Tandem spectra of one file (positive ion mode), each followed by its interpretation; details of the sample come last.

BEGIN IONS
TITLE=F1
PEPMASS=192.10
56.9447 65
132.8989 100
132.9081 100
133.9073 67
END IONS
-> Likely inorganic or metal-containing ion. A better scan would help confirm this. Observed at 8.1 min.

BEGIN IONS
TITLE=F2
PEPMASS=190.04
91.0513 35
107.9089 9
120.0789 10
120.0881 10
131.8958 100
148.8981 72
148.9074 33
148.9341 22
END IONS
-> Likely inorganic or metal-containing ion. Observed at 8.1 min.

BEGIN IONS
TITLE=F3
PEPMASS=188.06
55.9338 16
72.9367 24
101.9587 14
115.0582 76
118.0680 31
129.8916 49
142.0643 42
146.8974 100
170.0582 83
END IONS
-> Likely inorganic or metal-containing ion. A better scan would help confirm this. Observed at 8.1 min.

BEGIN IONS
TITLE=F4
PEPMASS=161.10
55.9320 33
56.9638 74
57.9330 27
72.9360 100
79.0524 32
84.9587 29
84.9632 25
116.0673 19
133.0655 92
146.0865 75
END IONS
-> Likely inorganic or metal-containing ion. Observed at 8.1 min.

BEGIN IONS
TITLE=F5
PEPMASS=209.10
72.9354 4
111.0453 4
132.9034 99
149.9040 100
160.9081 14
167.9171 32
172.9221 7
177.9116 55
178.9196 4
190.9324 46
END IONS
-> Likely inorganic or metal-containing ion. Observed at 8.1 min.

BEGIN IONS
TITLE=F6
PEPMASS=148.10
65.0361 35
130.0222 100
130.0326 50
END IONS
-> Likely inorganic or metal-containing ion. A better scan would help confirm this. Observed at 8.1 min.

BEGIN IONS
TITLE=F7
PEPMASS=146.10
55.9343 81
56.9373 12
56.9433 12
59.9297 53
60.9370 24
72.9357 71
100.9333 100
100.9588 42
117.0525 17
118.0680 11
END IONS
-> Likely inorganic or metal-containing ion. Observed at 8.1 min.

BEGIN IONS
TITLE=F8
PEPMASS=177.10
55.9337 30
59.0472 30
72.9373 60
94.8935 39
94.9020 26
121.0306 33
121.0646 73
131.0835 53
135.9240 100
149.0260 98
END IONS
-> Likely inorganic or metal-containing ion. A better scan would help confirm this. Observed at 8.1 min.

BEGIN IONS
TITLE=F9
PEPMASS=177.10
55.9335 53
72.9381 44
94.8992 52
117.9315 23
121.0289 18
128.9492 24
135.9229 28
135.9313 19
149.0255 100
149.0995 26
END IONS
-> Likely inorganic or metal-containing ion. A better scan would help confirm this. The spectrum may be mixed. Observed at 8.1 min.

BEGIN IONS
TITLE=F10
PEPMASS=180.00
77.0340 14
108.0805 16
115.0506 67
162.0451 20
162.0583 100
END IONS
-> Likely inorganic or metal-containing ion. A better scan would help confirm this. Observed at 8.1 min.

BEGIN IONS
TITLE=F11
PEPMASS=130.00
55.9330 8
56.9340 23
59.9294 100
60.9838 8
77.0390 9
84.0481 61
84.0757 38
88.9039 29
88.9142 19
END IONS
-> Likely inorganic or metal-containing ion. A better scan would help confirm this. Observed at 8.1 min.

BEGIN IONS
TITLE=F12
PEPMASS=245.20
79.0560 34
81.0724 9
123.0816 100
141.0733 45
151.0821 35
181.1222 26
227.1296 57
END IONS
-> Likely inorganic or metal-containing ion. A better scan would help confirm this. Observed at 8.1 min.

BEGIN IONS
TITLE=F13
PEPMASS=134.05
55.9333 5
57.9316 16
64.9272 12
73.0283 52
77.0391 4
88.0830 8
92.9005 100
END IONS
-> Likely inorganic or metal-containing ion. A better scan would help confirm this. Observed at 8.1 min.

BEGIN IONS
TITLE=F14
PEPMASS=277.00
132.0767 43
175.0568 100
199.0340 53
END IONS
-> Likely inorganic or metal-containing ion. A better scan would help confirm this. Observed at 8.1 min.

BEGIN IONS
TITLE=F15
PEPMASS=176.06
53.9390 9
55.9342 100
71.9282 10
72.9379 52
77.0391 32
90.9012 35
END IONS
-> Likely inorganic or metal-containing ion. A better scan would help confirm this. Observed at 8.1 min.

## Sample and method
Organism: Mus musculus
Mass spectrometer: ABI Sciex 5600 TripleTOF
Preparation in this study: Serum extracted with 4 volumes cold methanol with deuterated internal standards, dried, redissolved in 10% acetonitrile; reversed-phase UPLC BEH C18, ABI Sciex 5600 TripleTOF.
Study design: Mouse serum tryptophan metabolites were measured to test whether their levels depend on AHR and CYP1A1 expression. Serum from wild type, Ahr heterozygous and Ahr knockout mice on chow was compared, and wild type mice with or without PCB126 exposure were also compared.
Sample: genotype: Ahr knockout (Ahr-/-); material: serum; treatment: none (chow diet); chromatography: Reversed phase; ACQUITY UPLC BEH C18 (100 x 2.1mm,1.7um)
Project: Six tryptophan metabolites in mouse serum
